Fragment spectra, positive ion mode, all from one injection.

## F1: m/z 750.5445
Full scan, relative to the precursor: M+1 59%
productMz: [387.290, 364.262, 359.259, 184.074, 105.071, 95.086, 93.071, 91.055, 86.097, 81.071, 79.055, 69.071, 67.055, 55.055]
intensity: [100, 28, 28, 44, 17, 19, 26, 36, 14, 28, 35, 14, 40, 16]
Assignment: The ion is C43H77NO7P+. Eluted at 5.8 min. CE 40.
Peak assignments: m/z 55.055 C4H7+ | m/z 67.055 C5H7+ | m/z 69.071 C5H9+ | m/z 79.055 C6H7+ | m/z 81.071 C6H9+ | m/z 86.097 C5H12N+ | m/z 91.055 C7H7+ | m/z 93.071 C7H9+ | m/z 95.086 C7H11+ | m/z 105.071 C8H9+ | m/z 184.074 C5H15NO4P+

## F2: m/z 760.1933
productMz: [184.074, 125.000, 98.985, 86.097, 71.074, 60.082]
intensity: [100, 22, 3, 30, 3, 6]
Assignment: Small ions: 86.097 C5H12N+, 60.082 C3H10N+. Formula: undetermined. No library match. Eluted at 5.6 min. CE 40.

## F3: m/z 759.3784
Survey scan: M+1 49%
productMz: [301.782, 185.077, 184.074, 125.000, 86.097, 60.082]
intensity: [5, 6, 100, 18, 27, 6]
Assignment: Small ions: 86.097 C5H12N+, 60.082 C3H10N+. Formula: undetermined. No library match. Eluted at 5.6 min. CE 40.

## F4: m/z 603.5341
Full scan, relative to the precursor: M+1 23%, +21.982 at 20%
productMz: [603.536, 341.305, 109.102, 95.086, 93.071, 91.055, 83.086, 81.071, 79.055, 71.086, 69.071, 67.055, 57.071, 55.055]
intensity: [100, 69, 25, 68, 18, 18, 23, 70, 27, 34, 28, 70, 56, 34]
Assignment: C39H71O4+; most likely C39H72O5 as [M+H-H2O]+. No structure assigned. Eluted at 5.3 min. CE 40.
Peak assignments: m/z 55.055 C4H7+ | m/z 57.071 C4H9+ | m/z 67.055 C5H7+ | m/z 69.071 C5H9+ | m/z 71.086 C5H11+ | m/z 79.055 C6H7+ | m/z 81.071 C6H9+ | m/z 83.086 C6H11+ | m/z 91.055 C7H7+ | m/z 93.071 C7H9+ | m/z 95.086 C7H11+ | m/z 109.102 C8H13+ | m/z 603.536 precursor

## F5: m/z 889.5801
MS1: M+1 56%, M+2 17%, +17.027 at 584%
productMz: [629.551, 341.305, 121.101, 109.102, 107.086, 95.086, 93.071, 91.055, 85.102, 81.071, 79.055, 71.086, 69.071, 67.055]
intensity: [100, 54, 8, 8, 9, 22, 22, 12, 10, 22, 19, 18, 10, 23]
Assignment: The ion is C47H86O13P+. Eluted at 5.5 min. CE 40.

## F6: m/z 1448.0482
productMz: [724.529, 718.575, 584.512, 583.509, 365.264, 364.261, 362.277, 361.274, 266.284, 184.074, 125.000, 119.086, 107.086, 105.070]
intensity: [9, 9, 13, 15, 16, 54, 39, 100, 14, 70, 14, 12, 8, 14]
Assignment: The ion is C82H149N2O14P2+. Another ion of the same compound would help confirm this. Eluted at 5.5 min. CE 40.

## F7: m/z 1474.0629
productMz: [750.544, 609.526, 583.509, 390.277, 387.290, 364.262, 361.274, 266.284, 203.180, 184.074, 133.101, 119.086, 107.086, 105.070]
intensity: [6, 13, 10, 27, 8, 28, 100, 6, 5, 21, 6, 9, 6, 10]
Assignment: Probably LPE 36:4, C41H76NO7P, as [2M+Na]+. Another ion of the same compound would help confirm this. Eluted at 5.6 min. CE 40.
Peak assignments: m/z 105.070 C8H9+ | m/z 107.086 C8H11+ | m/z 119.086 C9H11+ | m/z 133.101 C10H13+ | m/z 203.180 C15H23+ | m/z 361.274 C21H38NaO3+ | m/z 387.290 C23H40NaO3+ | m/z 390.277 C18H42NNaO4P+

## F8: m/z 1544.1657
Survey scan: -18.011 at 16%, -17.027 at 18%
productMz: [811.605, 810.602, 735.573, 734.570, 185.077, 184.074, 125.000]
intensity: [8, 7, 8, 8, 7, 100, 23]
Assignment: Best ion formula, uncertain: C86H165N2O16P2+. Eluted at 5.6 min. CE 40.
Peak assignments: m/z 125.000 C2H6O4P+ | m/z 184.074 C5H15NO4P+

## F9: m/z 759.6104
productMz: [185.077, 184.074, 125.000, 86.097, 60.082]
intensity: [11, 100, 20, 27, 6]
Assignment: Best ion formula, uncertain: C43H85NO7P+. Eluted at 5.8 min. CE 40.

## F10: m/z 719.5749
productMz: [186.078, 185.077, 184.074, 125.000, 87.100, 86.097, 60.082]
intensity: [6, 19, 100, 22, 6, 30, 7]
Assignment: Probably PC O-32:1, C40H80NO7P, as [M+H]+. The selected precursor is its M+1 isotope peak. Eluted at 5.3 min. CE 40.

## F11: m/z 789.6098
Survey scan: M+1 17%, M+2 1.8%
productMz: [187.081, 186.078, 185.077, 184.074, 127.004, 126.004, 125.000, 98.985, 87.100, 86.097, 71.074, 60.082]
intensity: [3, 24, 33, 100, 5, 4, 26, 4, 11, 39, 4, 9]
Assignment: Small ions: 86.097 C5H12N+, 60.082 C3H10N+. Formula: undetermined. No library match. Eluted at 5.7 min. CE 40.

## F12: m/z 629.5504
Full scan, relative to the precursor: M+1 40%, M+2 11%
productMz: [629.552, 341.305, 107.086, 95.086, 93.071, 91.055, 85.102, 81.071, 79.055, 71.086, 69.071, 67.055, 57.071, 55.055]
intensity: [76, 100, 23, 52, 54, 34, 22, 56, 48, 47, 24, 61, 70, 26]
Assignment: Best ion formula, uncertain: C41H73O4+. Eluted at 5.5 min. CE 40.
Peak assignments: m/z 55.055 C4H7+ | m/z 57.071 C4H9+ | m/z 67.055 C5H7+ | m/z 69.071 C5H9+ | m/z 71.086 C5H11+ | m/z 79.055 C6H7+ | m/z 81.071 C6H9+ | m/z 85.102 C6H13+ | m/z 91.055 C7H7+ | m/z 93.071 C7H9+ | m/z 95.086 C7H11+ | m/z 107.086 C8H11+ | m/z 629.552 precursor

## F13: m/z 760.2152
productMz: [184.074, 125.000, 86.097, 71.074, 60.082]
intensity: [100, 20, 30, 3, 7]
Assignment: Small ions: 86.097 C5H12N+, 60.082 C3H10N+. Formula: undetermined. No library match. The spectrum may be mixed. Eluted at 5.6 min. CE 40.

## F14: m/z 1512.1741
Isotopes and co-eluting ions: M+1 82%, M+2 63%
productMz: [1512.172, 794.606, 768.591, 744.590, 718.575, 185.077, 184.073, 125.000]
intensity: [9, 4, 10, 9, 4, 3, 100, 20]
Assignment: Best ion formula, uncertain: C86H165N2O14P2+. Eluted at 5.4 min. CE 40.
Peak assignments: m/z 125.000 C2H6O4P+ | m/z 184.073 C9H12O4+• | m/z 1512.172 precursor

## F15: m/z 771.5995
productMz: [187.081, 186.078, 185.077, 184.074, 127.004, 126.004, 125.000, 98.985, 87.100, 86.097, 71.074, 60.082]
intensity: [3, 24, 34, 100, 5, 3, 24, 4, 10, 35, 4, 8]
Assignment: Small ions: 86.097 C5H12N+, 60.082 C3H10N+. Formula: undetermined. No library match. Eluted at 5.4 min. CE 40.

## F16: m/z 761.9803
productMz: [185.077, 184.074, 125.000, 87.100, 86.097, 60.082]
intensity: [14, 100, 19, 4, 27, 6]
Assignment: Small ions: 86.097 C5H12N+, 60.082 C3H10N+. Formula: undetermined. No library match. Eluted at 5.7 min. CE 40.

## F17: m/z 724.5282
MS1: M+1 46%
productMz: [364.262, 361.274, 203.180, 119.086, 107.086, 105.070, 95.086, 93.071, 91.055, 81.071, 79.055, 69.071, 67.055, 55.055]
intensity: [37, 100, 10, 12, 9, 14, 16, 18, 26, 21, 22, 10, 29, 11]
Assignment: The ion is C41H75NO7P+. Eluted at 5.6 min. CE 40.
Peak assignments: m/z 55.055 C4H7+ | m/z 67.055 C5H7+ | m/z 69.071 C5H9+ | m/z 79.055 C6H7+ | m/z 81.071 C6H9+ | m/z 91.055 C7H7+ | m/z 93.071 C7H9+ | m/z 95.086 C7H11+ | m/z 105.070 C8H9+ | m/z 107.086 C8H11+ | m/z 119.086 C9H11+ | m/z 203.180 C15H23+

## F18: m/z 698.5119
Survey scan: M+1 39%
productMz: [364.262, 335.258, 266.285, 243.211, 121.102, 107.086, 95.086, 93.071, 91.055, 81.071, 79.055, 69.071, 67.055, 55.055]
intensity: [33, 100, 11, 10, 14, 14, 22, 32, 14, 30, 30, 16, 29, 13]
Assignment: The ion is C39H73NO7P+. Eluted at 5.4 min. CE 40.
Peak assignments: m/z 55.055 C4H7+ | m/z 67.055 C5H7+ | m/z 69.071 C5H9+ | m/z 79.055 C6H7+ | m/z 81.071 C6H9+ | m/z 91.055 C7H7+ | m/z 93.071 C7H9+ | m/z 95.086 C7H11+ | m/z 107.086 C8H11+ | m/z 121.102 C9H13+

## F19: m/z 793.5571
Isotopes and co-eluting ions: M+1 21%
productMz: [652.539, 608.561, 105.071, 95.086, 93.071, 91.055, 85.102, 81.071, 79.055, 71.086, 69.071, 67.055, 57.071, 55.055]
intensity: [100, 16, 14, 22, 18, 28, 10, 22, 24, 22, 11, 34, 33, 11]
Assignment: Small ions: 105.071 C8H9+, 95.086 C7H11+, 93.071 C7H9+, 91.055 C7H7+, 85.102 C6H13+, 81.071 C6H9+, 79.055 C6H7+, 71.086 C5H11+, 69.071 C5H9+, 67.055 C5H7+, 57.071 C4H9+, 55.055 C4H7+. Commonly read as 91.055 (benzyl or tropylium), though other structures fit. Formula: undetermined. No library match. Eluted at 5.7 min. CE 40.

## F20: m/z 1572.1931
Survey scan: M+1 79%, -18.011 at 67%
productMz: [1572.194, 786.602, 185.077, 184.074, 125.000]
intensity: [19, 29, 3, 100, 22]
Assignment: [2M+H]+ of PC 36:2, C44H84NO8P. Another ion of the same compound would help confirm this. Eluted at 5.7 min. CE 40.
Peak assignments: m/z 125.000 C2H6O4P+ | m/z 184.074 C5H15NO4P+ | m/z 1572.194 precursor

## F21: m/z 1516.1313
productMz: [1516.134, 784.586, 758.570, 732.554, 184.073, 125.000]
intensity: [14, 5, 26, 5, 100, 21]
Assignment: Tentatively the lipid PC 34:2 (C42H80NO8P, [2M+H]+). Another ion of the same compound would help confirm this. Eluted at 5.3 min. CE 40.
Peak assignments: m/z 125.000 C2H6O4P+ | m/z 184.073 C9H12O4+• | m/z 1516.134 precursor

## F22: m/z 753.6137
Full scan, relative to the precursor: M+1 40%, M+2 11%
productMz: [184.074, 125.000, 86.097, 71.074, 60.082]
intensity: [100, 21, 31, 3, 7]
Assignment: Small ions: 86.097 C5H12N+, 60.082 C3H10N+. Formula: undetermined. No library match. Eluted at 5.3 min. CE 40.

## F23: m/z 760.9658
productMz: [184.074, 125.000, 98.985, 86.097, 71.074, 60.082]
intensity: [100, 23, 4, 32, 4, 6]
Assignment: Small ions: 86.097 C5H12N+, 60.082 C3H10N+. Formula: undetermined. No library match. The spectrum may be mixed. Eluted at 5.6 min. CE 40.

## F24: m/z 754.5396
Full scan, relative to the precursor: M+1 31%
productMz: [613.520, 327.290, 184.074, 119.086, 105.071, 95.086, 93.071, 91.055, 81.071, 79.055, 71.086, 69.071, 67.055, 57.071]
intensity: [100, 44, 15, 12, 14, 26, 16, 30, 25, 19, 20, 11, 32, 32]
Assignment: The ion is C42H77NO8P+. Eluted at 5.6 min. CE 40.
Peak assignments: m/z 57.071 C4H9+ | m/z 67.055 C5H7+ | m/z 69.071 C5H9+ | m/z 71.086 C5H11+ | m/z 79.055 C6H7+ | m/z 81.071 C6H9+ | m/z 91.055 C7H7+ | m/z 93.071 C7H9+ | m/z 95.086 C7H11+ | m/z 105.071 C8H9+ | m/z 119.086 C9H11+ | m/z 184.074 C5H15NO4P+

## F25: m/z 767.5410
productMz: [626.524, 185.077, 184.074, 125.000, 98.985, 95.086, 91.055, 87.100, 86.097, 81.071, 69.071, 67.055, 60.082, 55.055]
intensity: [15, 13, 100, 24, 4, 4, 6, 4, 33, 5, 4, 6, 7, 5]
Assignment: The ion is C43H77NO8P+. Class: Glycerophospholipids. The selected precursor is its M+1 isotope peak. The spectrum may be mixed. Eluted at 5.3 min. CE 40.

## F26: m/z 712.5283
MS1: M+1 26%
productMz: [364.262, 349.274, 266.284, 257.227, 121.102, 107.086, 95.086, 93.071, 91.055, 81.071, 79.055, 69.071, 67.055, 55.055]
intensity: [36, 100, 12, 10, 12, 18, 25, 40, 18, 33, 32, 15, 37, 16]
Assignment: The ion is C40H75NO7P+. Eluted at 5.7 min. CE 40.
Peak assignments: m/z 55.055 C4H7+ | m/z 67.055 C5H7+ | m/z 69.071 C5H9+ | m/z 79.055 C6H7+ | m/z 81.071 C6H9+ | m/z 91.055 C7H7+ | m/z 93.071 C7H9+ | m/z 95.086 C7H11+ | m/z 107.086 C8H11+ | m/z 121.102 C9H13+

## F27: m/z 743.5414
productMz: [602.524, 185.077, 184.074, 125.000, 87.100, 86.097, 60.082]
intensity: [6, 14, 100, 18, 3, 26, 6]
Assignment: The ion is C41H77NO8P+. The selected precursor is its M+1 isotope peak. The spectrum may be mixed. Eluted at 5.4 min. CE 40.

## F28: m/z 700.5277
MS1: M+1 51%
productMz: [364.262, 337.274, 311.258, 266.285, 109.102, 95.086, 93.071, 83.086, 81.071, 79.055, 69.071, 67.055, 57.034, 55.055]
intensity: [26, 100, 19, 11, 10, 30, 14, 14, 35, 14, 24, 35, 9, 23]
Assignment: The ion is C39H75NO7P+. Class: Glycerophospholipids. Eluted at 5.7 min. CE 40.
Peak assignments: m/z 55.055 C4H7+ | m/z 57.034 C3H5O+ | m/z 67.055 C5H7+ | m/z 69.071 C5H9+ | m/z 79.055 C6H7+ | m/z 81.071 C6H9+ | m/z 83.086 C6H11+ | m/z 93.071 C7H9+ | m/z 95.086 C7H11+ | m/z 109.102 C8H13+ | m/z 266.285 C18H36N+

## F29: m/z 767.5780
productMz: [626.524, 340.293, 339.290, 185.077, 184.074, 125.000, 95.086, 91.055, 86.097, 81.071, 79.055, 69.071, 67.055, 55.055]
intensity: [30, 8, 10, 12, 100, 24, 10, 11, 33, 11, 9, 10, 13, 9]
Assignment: Best ion formula, uncertain: C44H81NO7P+. The selected precursor is its M+1 isotope peak. The spectrum may be mixed. Eluted at 5.3 min. CE 40.

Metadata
Organism or sample type: Homo sapiens; Rickettsia parkeri
MS platform: Thermo Q Exactive HF hybrid Orbitrap
This injection: time: 4 days; strain: A549; treatment: Rickettsia parkeri infection; material: A549 cells
Title: Evolutionary genomics identifies host-directed therapeutics to treat intracellular bacterial infections
